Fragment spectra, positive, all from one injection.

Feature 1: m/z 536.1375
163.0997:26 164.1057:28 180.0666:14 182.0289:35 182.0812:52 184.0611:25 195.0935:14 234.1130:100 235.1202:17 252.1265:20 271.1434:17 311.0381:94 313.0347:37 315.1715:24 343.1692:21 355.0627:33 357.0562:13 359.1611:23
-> Formula: undetermined. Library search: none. Retention time: 3.9 min.

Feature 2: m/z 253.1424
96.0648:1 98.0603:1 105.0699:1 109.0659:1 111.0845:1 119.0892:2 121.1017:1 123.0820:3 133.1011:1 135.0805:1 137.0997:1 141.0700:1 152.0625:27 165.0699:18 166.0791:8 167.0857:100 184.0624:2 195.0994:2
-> Formula candidates: C14H21O4+ (score 0.48, explains 60%). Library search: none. Retention time: 3.4 min.

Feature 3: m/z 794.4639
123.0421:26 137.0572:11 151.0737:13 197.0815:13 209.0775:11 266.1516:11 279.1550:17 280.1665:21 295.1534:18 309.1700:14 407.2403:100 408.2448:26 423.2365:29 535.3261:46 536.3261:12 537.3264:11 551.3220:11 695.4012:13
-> Formula: undetermined. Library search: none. Retention time: 6.4 min.

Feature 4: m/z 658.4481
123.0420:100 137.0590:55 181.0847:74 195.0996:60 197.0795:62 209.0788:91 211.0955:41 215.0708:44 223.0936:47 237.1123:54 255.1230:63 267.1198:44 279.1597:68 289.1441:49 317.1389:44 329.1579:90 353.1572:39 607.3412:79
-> Ion formula probably C35H64NO10+. This ion alone may not settle the call. Retention time: 6.8 min.

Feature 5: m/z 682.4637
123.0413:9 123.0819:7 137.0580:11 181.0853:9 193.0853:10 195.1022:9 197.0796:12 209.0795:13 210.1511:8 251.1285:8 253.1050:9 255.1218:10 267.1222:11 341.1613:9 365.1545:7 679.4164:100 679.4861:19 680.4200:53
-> Composition C36H64N3O9+; not identified further. A better scan would help confirm this. Some main peaks are unassigned, so the spectrum may be mixed. Retention time: 6.0 min.

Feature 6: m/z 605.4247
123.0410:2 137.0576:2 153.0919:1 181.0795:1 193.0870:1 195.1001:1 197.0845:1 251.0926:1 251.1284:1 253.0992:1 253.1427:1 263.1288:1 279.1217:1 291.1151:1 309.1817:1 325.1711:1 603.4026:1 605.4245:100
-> Ion formula probably C30H62NaO10+. This ion alone may not settle the call. Retention time: 5.6 min.

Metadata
MS platform: impact HD
Study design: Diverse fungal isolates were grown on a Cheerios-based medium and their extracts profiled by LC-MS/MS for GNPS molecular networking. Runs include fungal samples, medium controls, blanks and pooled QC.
Run type: blank
Data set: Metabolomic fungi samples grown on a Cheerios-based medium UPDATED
Tags: Metabolomic, fungi, Microbes, Cheerios
MassIVE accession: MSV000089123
